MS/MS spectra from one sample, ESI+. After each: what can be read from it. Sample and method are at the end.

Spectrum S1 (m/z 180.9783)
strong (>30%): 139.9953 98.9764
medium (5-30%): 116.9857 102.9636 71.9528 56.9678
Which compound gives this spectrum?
Likely inorganic or metal-containing ion. Observed at 0.1 min.

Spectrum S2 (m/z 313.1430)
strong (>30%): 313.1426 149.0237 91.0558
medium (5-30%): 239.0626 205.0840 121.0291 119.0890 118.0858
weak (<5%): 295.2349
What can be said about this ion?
Best ion formula, uncertain: C19H21O4+. The call may need more than this one scan. Observed at 0.1 min.

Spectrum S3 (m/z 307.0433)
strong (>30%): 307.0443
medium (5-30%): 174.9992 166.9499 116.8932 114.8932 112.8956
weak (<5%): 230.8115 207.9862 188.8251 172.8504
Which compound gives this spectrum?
Likely inorganic or metal-containing ion. Observed at 0.4 min.

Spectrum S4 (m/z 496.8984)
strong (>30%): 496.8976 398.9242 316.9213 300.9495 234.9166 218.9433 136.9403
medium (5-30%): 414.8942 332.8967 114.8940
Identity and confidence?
Likely inorganic or metal-containing ion. Observed at 0.4 min.

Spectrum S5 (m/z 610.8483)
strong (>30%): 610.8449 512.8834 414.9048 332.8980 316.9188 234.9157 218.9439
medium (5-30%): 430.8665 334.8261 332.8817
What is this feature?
Likely inorganic or metal-containing ion. Observed at 0.4 min.

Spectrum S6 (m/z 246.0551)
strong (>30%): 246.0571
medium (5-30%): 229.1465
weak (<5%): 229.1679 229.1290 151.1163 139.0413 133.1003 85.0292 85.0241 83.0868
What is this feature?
Fragments with one fitting formula: 85.0292 C4H5O2+, 83.0868 C6H11+. Observed at 0.5 min.

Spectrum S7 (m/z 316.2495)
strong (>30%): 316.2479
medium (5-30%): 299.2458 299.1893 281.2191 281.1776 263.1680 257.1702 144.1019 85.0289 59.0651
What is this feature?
Fragments with one fitting formula: 85.0289 C4H5O2+. Observed at 0.5 min.

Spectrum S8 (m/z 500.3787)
strong (>30%): 500.3794 [C24H54NO9+ precursor] 483.3537 [C24H51O9+ (loss of NH3)]
medium (5-30%): 387.1814 291.2199 233.1746 [C12H25O4+] 175.1346 [C9H19O3+] 117.0929 59.0517
weak (<5%): 267.1244 105.0715
Best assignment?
Likely PPG (8), CC(O)COC(C)COC(C)COC(C)COC(C)COC(C)COC(C)COC(C)CO (C24H50O9, [M+NH4]+). Likely class: Organooxygen compounds. Observed at 0.5 min.
Possible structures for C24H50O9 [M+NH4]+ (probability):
- 0.70 PPG (8), CC(O)COC(C)COC(C)COC(C)COC(C)COC(C)COC(C)COC(C)CO
- 0.08 CC(O)COC(C)COC(C)COC(C)COCC(C)OCC(C)OCC(C)OCC(C)O
- 0.04 OCCCOCCCOCCCOCCCOCCCOCCCOCCCOCCCO
- 0.18 something else

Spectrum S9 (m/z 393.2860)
strong (>30%): 376.2600 [C21H34N3O3+ (loss of NH3)]
medium (5-30%): 393.2868 [C21H37N4O3+ precursor] 302.1876 [C19H26O3+•] 293.1876 [C16H25N2O3+] 292.2035 [C16H26N3O2+] 275.1771 [C16H23N2O2+] 209.1300 [C11H17N2O2+]
weak (<5%): 375.0608 358.2494 218.1301
Identity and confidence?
[M+NH4]+ of C21H33N3O3; best candidate, uncertain: CC(C)(C)C(=O)Nc1cc(NC(=O)C(C)(C)C)cc(NC(=O)C(C)(C)C)c1. Likely class: Benzene and substituted derivatives. Observed at 0.5 min.
Possible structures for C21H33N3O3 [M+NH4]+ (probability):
- 0.64 CC(C)(C)C(=O)Nc1cc(NC(=O)C(C)(C)C)cc(NC(=O)C(C)(C)C)c1
- 0.05 N-[3,5-bis(2-methylbutanoylamino)phenyl]-2-methylbutanamide, CCC(C)C(=O)Nc1cc(NC(=O)C(C)CC)cc(NC(=O)C(C)CC)c1
- 0.31 something else

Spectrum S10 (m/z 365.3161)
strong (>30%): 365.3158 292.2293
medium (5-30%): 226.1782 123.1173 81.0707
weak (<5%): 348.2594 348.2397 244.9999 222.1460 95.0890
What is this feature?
Fragments with one fitting formula: 123.1173 C9H15+, 81.0707 C6H9+. Candidate ion formulas, none certain: C22H41N2O2+ 0.30. Observed at 0.8 min.

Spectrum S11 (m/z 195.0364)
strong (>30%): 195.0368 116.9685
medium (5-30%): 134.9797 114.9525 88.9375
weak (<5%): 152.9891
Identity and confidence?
Likely inorganic or metal-containing ion. Observed at 0.9 min.

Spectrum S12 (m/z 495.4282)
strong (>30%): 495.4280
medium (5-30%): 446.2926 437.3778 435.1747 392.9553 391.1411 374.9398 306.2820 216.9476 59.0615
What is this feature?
Fragments with one fitting formula: 59.0615 C2H7N2+. Observed at 0.9 min.

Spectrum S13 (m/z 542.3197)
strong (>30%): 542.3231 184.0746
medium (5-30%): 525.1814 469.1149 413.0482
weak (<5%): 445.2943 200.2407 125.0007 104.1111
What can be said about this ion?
Probably LPC 20:5, C28H48NO7P, as [M+H]+. Observed at 1.0 min.

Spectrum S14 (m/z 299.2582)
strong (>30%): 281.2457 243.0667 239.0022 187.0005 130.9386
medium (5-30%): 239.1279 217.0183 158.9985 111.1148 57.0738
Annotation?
Best ion formula, uncertain: C18H35O3+. Much of the strong signal is not assigned to this ion. Observed at 1.0 min.

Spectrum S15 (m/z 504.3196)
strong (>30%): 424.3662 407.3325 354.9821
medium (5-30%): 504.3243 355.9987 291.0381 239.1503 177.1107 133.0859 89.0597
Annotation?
Losses from the precursor: SO3 to 424.3662. Fragments with one fitting formula: 89.0597 C4H9O2+. Observed at 1.0 min.

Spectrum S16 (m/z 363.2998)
strong (>30%): 363.3000 [C22H39N2O2+ precursor] 290.2114 [C18H28NO2+ (loss of C4H11N)]
medium (5-30%): 346.1597 318.9320 301.2896
weak (<5%): 280.9399 272.2032 198.9846 164.0791 123.1183 [C9H15+]
Which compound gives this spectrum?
Ion C22H39N2O2+, likely [M+H]+ of C22H38N2O2; structure open. This scan alone may not settle the call. Observed at 1.0 min.
Possible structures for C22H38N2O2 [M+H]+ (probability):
- 0.11 CCOC(=O)C(CCN(CC)CC)(CCN(CC)CC)c1ccccc1
- 0.89 something else

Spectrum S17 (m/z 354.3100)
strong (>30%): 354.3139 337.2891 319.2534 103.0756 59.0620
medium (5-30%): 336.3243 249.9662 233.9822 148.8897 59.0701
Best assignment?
Best ion formula, uncertain: C23H41NNa+. Another ion of the same compound would help confirm this. Observed at 1.1 min.

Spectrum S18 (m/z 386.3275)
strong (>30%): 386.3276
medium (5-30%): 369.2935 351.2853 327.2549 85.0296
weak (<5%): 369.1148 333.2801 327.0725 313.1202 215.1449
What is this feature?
Losses from the precursor: C3H9N to 327.2549. Fragments with one fitting formula: 85.0296 C4H5O2+. Observed at 1.1 min.

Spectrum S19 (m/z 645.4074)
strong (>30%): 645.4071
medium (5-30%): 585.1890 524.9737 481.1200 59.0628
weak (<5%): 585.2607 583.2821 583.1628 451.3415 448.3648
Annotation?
The ion is C36H57N2O8+. Another ion of the same compound would help confirm this. Observed at 1.2 min.

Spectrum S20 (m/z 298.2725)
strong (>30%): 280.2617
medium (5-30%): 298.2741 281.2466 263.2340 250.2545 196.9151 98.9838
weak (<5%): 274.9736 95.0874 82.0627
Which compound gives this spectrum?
The ion is C18H36NO2+. This scan alone may not settle the call. Observed at 1.3 min.

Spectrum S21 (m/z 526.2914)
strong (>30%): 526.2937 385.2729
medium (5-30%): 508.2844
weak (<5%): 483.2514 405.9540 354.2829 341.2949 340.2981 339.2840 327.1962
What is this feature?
The ion is C27H45NO7P+. Observed at 1.4 min.

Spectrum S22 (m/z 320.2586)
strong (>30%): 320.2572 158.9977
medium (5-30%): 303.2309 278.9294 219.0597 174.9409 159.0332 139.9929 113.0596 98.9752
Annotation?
Best ion formula, uncertain: C20H34NO2+. This scan alone may not settle the call. Observed at 1.4 min.

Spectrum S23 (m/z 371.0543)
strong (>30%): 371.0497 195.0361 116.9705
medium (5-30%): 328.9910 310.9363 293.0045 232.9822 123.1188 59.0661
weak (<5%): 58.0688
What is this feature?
Likely metal adduct ion. This scan alone may not settle the call. Observed at 1.5 min.

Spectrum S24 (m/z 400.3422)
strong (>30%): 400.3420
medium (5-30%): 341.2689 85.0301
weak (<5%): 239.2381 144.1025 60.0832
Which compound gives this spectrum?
The ion is C23H46NO4+. Observed at 1.5 min.

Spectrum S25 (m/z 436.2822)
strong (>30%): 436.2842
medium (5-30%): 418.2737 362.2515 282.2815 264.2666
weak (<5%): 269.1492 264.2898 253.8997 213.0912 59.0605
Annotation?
Losses from the precursor: H2O to 418.2737. Fragments with one fitting formula: 59.0605 C2H7N2+. Observed at 1.5 min.

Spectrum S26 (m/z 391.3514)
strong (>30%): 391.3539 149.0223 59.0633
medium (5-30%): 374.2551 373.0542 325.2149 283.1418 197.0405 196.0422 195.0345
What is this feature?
The ion is C21H47N2O4+. Another ion of the same compound would help confirm this. Observed at 1.9 min.

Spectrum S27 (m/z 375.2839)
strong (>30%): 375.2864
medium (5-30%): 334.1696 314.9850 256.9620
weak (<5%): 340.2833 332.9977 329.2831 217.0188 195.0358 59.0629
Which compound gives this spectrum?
The ion is C22H40NaO3+. Another ion of the same compound would help confirm this. Observed at 1.9 min.

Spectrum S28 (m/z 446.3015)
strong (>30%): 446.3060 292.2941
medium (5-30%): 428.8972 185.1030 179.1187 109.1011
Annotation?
The ion is C23H45NO5P+. Another ion of the same compound would help confirm this. Observed at 2.2 min.

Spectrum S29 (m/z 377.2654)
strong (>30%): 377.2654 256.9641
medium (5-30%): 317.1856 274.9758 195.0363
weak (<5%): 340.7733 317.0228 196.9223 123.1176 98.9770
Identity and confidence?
The ion is C21H38NaO4+. Another ion of the same compound would help confirm this. Observed at 2.4 min.

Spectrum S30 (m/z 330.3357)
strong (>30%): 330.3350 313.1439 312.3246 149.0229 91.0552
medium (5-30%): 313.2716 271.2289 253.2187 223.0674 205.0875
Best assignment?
Best ion formula, uncertain: C20H44NO2+. Observed at 2.4 min.

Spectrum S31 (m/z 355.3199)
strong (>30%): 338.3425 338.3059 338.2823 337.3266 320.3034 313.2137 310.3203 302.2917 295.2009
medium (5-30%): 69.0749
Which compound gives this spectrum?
Best ion formula, uncertain: C22H43O3+. Observed at 2.6 min.

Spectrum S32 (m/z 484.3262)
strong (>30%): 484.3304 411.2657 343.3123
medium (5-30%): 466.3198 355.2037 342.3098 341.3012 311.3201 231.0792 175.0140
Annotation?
Losses from the precursor: H2O to 466.3198, C2H8NO4P to 343.3123. Observed at 2.6 min.

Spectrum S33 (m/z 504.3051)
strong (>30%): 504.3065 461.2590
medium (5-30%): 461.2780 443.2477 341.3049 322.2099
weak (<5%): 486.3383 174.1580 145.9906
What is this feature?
The ion is C23H48NNaO7P+. This scan alone may not settle the call. Observed at 2.6 min.

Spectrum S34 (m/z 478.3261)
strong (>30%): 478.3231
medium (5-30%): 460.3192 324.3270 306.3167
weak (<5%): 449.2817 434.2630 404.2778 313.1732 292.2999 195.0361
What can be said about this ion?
Losses from the precursor: H2O to 460.3192. Candidate ion formulas, none certain: C26H44N3O5+ 0.72. Top candidate: [M+H]+ of C26H43N3O5. If C26H44N3O5+: main product ions: 460.3192 C26H42N3O4+, 434.2630 C23H36N3O5+, 306.3167 C21H40N+, 292.2999 C20H38N+. Observed at 2.6 min.

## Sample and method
Species: Mus musculus
Health: control
Method: positive ion mode
Genotype: db/m control
Material: Sciatic Nerve
Title: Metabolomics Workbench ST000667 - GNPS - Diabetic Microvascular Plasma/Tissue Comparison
